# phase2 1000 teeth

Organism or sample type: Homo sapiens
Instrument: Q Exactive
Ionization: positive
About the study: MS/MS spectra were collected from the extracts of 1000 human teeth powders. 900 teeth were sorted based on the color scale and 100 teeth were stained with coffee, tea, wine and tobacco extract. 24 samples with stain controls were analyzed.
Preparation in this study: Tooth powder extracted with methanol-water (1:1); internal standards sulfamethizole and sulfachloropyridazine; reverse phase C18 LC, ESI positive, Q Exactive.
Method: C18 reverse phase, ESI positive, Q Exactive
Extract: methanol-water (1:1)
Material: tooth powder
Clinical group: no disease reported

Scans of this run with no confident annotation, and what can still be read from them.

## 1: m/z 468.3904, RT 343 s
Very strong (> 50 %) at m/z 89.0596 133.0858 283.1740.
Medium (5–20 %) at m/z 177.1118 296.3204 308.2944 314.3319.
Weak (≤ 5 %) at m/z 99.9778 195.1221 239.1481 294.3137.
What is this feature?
Ion C24H54NO7+, likely [M+NH4]+ of C24H50O7; structure open. Class: Organooxygen compounds.
Possible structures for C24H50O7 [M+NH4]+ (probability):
  14% Hexaethylene glycol monododecyl ether, CCCCCCCCCCCCOCCOCCOCCOCCOCCOCCO
  10% CCCCCCCCCCC(C)OCCOCCOCCOCCOCCOCCO (in silico)
  5% CC(C)CC(C)CC(CC(C)C)OCCOCCOCCOCCOCCOCCO
  71% something else
Annotated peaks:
  283.1740 C12H27O7+
  239.1481 C10H23O6+
  195.1221 C8H19O5+

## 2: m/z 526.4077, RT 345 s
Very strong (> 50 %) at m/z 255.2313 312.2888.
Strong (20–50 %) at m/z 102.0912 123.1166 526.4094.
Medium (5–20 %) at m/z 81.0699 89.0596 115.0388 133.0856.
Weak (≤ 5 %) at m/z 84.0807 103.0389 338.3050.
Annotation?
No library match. Tentative formulas, best first: C30H56NO6+ (score 0.84, explains 100%). If C30H56NO6+: assigned ions: 312.2888 C19H38NO2+, 255.2313 C16H31O2+, 123.1166 C9H15+, 115.0388 C5H7O3+, 81.0699 C6H9+.

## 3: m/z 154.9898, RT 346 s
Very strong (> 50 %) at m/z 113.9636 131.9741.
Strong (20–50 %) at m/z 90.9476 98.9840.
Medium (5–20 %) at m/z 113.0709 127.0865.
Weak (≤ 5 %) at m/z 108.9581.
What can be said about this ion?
Reads as inorganic or metal-containing ion.

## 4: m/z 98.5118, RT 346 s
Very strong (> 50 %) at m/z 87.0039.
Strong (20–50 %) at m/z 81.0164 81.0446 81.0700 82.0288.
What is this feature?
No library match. Formula: undetermined.

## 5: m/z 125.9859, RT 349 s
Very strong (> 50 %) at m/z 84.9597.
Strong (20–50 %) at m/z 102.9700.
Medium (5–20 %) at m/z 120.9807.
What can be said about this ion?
Likely calcium adduct ion: CaC3H4NO2+.

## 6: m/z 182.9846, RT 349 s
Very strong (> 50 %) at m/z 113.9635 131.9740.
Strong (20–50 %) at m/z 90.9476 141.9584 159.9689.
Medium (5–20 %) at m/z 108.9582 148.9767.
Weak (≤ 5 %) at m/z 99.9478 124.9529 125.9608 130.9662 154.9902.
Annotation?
Likely iron adduct ion: FeC5H7N2O2+.

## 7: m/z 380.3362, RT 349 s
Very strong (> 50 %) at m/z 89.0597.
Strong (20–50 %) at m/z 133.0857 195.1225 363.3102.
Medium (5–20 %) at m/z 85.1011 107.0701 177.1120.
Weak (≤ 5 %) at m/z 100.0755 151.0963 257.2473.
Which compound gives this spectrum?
[M+NH4]+ of C20H42O5; probably 3,6,9,12-Tetraoxatetracosan-1-ol, CCCCCCCCCCCCOCCOCCOCCOCCO or a near isomer. Class: Organooxygen compounds.
Possible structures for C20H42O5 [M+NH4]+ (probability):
  83% 3,6,9,12-Tetraoxatetracosan-1-ol, CCCCCCCCCCCCOCCOCCOCCOCCO
  6% 2-[2-[2-[2-(3-methylundecoxy)ethoxy]ethoxy]ethoxy]ethanol, CCCCCCCCC(C)CCOCCOCCOCCOCCO
  11% something else
Annotated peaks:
  363.3102 C20H43O5+ (NH3 lost)
  195.1225 C8H19O5+
  151.0963 C6H15O4+
  107.0701 C4H11O3+
  85.1011 C6H13+

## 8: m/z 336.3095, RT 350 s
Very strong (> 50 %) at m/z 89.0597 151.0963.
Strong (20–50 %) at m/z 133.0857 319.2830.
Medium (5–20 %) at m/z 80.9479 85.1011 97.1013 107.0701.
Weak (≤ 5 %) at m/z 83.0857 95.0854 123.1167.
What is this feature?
[M+NH4]+ of C18H38O4; probably Triethylene Glycol Monododecyl Ether, CCCCCCCCCCCCOCCOCCOCCO or a near isomer. Class: Organooxygen compounds.
Possible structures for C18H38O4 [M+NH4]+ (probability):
  71% Triethylene Glycol Monododecyl Ether, CCCCCCCCCCCCOCCOCCOCCO
  6% 2-[2-[2-(10-methylundecoxy)ethoxy]ethoxy]ethanol, CC(C)CCCCCCCCCOCCOCCOCCO
  5% 2-[2-[2-(3-methylundecoxy)ethoxy]ethoxy]ethanol, CCCCCCCCC(C)CCOCCOCCOCCO
  4% 2-[2-[2-(9-methylundecoxy)ethoxy]ethoxy]ethanol, CCC(C)CCCCCCCCOCCOCCOCCO
  3% 2-[2-[2-(5-methylundecoxy)ethoxy]ethoxy]ethanol, CCCCCCC(C)CCCCOCCOCCOCCO
  11% something else
Annotated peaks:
  319.2830 C18H39O4+ (NH3 lost)
  151.0963 C6H15O4+
  107.0701 C4H11O3+
  97.1013 C7H13+
  85.1011 C6H13+

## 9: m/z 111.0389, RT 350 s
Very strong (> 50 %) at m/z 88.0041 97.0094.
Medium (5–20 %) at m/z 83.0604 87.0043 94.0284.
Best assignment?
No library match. Formula: undetermined.

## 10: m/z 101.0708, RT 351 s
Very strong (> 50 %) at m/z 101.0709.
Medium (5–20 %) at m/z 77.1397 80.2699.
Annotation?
Ion formula C4H9N2O+; adduct and structure open. A better scan would help confirm this.

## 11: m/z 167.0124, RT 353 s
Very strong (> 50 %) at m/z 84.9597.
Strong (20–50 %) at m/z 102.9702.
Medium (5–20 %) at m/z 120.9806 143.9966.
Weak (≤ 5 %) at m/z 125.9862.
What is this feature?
Reads as inorganic or metal-containing ion.

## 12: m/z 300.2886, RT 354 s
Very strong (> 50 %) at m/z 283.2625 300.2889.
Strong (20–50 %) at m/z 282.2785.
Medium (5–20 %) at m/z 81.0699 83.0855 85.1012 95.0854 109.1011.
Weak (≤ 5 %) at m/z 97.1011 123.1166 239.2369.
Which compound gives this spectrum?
[M+H]+ of C18H37NO2; probably Palmitoylethanolamide, CCCCCCCCCCCCCCCC(=O)NCCO or a near isomer. Class: Organonitrogen compounds.
Possible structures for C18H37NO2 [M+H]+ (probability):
  76% Palmitoylethanolamide, CCCCCCCCCCCCCCCC(=O)NCCO
  4% 2-aminoethyl hexadecanoate, CCCCCCCCCCCCCCCC(=O)OCCN
  20% something else
Annotated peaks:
  300.2889 precursor
  283.2625 C18H35O2+ (NH3 lost)
  282.2785 C18H36NO+ (H2O lost)
  239.2369 C16H31O+ (C2H7NO lost)
  123.1166 C9H15+
  109.1011 C8H13+
  97.1011 C7H13+
  95.0854 C7H11+
  85.1012 C6H13+
  83.0855 C6H11+
  81.0699 C6H9+

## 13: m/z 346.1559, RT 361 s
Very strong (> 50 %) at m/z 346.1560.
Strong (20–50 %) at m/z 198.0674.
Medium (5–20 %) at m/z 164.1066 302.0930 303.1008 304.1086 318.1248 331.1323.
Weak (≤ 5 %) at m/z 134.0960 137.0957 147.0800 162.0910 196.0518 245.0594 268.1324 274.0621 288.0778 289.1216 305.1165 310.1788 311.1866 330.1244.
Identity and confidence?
Ion C20H25ClNO2+, likely [M+H]+ of C20H24ClNO2; structure open.
Possible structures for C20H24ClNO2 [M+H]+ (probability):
  11% CC1=CC(=O)C(C(C)C)=CC1=Nc1cc(C(C)C)c(O)c(Cl)c1C (in silico)
  89% something else
Annotated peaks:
  346.1560 precursor
  331.1323 C19H22ClNO2+•
  330.1244 C19H21ClNO2+ (CH4 lost)
  318.1248 C18H21ClNO2+ (C2H4 lost)
  311.1866 C20H25NO2+•
  310.1788 C20H24NO2+ (HCl lost)
  305.1165 C17H20ClNO2+•
  304.1086 C17H19ClNO2+ (C3H6 lost)
  303.1008 C17H18ClNO2+•
  302.0930 C17H17ClNO2+ (C3H8 lost)
  274.0621 C15H13ClNO2+ (C5H12 lost)
  268.1324 C17H18NO2+ (C3H7Cl lost)
  198.0674 C10H13ClNO+
  196.0518 C10H11ClNO+
  164.1066 C10H14NO+
  162.0910 C10H12NO+
  134.0960 C9H12N+

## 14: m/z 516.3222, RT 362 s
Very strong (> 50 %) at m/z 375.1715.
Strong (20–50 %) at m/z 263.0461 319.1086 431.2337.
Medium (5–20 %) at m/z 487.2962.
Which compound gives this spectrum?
Best ion formula, uncertain: C32H42N3O3+. A better scan would help confirm this.

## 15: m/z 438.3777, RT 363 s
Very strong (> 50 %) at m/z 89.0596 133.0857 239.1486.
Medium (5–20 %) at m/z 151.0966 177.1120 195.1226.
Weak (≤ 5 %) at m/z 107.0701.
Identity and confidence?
Ion C23H52NO6+, likely [M+NH4]+ of C23H48O6; structure open. Class: Organooxygen compounds.
Possible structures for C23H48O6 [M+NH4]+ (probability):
  20% 2-[2-[2-[2-(2-tridecoxyethoxy)ethoxy]ethoxy]ethoxy]ethanol, CCCCCCCCCCCCCOCCOCCOCCOCCOCCO
  11% CCCCCCCCCCCC(C)OCCOCCOCCOCCOCCO (in silico)
  69% something else
Annotated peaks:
  239.1486 C10H23O6+
  195.1226 C8H19O5+
  151.0966 C6H15O4+

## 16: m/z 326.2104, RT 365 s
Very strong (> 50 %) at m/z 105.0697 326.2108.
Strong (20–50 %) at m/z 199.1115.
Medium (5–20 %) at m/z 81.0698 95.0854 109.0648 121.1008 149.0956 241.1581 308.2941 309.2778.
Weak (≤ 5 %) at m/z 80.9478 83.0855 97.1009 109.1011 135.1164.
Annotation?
Best ion formula, uncertain: C21H28NO2+.
Annotated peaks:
  326.2108 precursor
  241.1581 C17H21O+ (C4H7NO lost)
  199.1115 C14H15O+
  149.0956 C10H13O+
  135.1164 C10H15+
  121.1008 C9H13+
  109.1011 C8H13+
  109.0648 C7H9O+
  105.0697 C8H9+
  97.1009 C7H13+
  95.0854 C7H11+
  83.0855 C6H11+
  81.0698 C6H9+

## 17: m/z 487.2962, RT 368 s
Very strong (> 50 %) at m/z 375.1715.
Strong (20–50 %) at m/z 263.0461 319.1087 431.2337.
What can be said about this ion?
[M+H]+ of C29H43O4P; best candidate, uncertain: CC(C)(C)c1cc2c(c(C(C)(C)C)c1)OP(=O)(O)Oc1c(cc(C(C)(C)C)cc1C(C)(C)C)C2. Class: Organic phosphoric acids and derivatives.
Possible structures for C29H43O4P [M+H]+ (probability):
  54% CC(C)(C)c1cc2c(c(C(C)(C)C)c1)OP(=O)(O)Oc1c(cc(C(C)(C)C)cc1C(C)(C)C)C2
  4% CC(C)(C)c1ccc2c(C(C)(C)C)c1Cc1c(C(C)(C)C)ccc(c1C(C)(C)C)OP(=O)(O)O2
  4% COP1(=O)Oc2c(cc(C(C)(C)C)cc2C(C)(C)C)-c2cc(C(C)(C)C)cc(C(C)(C)C)c2O1
  4% CC(C)(C)c1cc2c(c(C(C)(C)C)c1)Cc1c(cc(C(C)(C)C)cc1C(C)(C)C)OP(=O)(O)O2
  34% something else
Annotated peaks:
  431.2337 C25H36O4P+ (C4H8 lost)
  375.1715 C21H28O4P+
  319.1087 C17H20O4P+
  263.0461 C13H12O4P+

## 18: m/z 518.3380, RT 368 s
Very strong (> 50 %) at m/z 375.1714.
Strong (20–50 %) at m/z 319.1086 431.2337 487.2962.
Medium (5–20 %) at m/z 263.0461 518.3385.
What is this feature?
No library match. Tentative formulas, best first: C30H49NO4P+ (score 0.43, explains 97%). Precursor loses CH5N to 487.2962.

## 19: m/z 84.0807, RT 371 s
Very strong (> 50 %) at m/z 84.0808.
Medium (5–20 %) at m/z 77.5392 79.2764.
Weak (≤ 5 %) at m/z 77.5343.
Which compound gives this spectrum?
Ion formula C5H10N+; adduct and structure open. A better scan would help confirm this.

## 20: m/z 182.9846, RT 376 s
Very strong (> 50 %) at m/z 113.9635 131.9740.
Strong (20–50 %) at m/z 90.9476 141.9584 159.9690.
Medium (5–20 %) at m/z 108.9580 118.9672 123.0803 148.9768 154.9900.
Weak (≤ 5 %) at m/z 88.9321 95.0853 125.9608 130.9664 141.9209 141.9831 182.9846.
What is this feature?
Reads as inorganic or metal-containing ion.

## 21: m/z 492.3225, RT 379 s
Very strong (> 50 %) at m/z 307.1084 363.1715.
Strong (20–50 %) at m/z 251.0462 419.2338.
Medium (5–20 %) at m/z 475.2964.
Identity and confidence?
[M+NH4]+ of C28H43O4P; best candidate, uncertain: bis(2,4-ditert-butylphenyl) hydrogen phosphate, CC(C)(C)c1ccc(OP(=O)(O)Oc2ccc(C(C)(C)C)cc2C(C)(C)C)c(C(C)(C)C)c1. Class: Organic phosphoric acids and derivatives.
Possible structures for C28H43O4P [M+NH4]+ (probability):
  64% bis(2,4-ditert-butylphenyl) hydrogen phosphate, CC(C)(C)c1ccc(OP(=O)(O)Oc2ccc(C(C)(C)C)cc2C(C)(C)C)c(C(C)(C)C)c1
  4% bis(2,6-ditert-butylphenyl) hydrogen phosphate, CC(C)(C)c1cccc(C(C)(C)C)c1OP(=O)(O)Oc1c(C(C)(C)C)cccc1C(C)(C)C
  3% bis(3,5-ditert-butylphenyl) hydrogen phosphate, CC(C)(C)c1cc(OP(=O)(O)Oc2cc(C(C)(C)C)cc(C(C)(C)C)c2)cc(C(C)(C)C)c1
  29% something else
Annotated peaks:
  475.2964 C28H44O4P+ (NH3 lost)
  419.2338 C24H36O4P+ (C4H11N lost)
  363.1715 C20H28O4P+
  307.1084 C16H20O4P+
  251.0462 C12H12O4P+

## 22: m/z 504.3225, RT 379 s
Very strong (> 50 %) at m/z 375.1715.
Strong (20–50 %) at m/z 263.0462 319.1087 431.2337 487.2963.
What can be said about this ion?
[M+NH4]+ of C29H43O4P; best candidate, uncertain: CC(C)(C)c1cc2c(c(C(C)(C)C)c1)OP(=O)(O)Oc1c(cc(C(C)(C)C)cc1C(C)(C)C)C2.
Possible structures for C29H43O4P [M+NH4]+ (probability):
  63% CC(C)(C)c1cc2c(c(C(C)(C)C)c1)OP(=O)(O)Oc1c(cc(C(C)(C)C)cc1C(C)(C)C)C2
  37% something else
Annotated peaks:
  487.2963 C29H44O4P+ (NH3 lost)
  431.2337 C25H36O4P+ (C4H11N lost)
  375.1715 C21H28O4P+
  319.1087 C17H20O4P+
  263.0462 C13H12O4P+
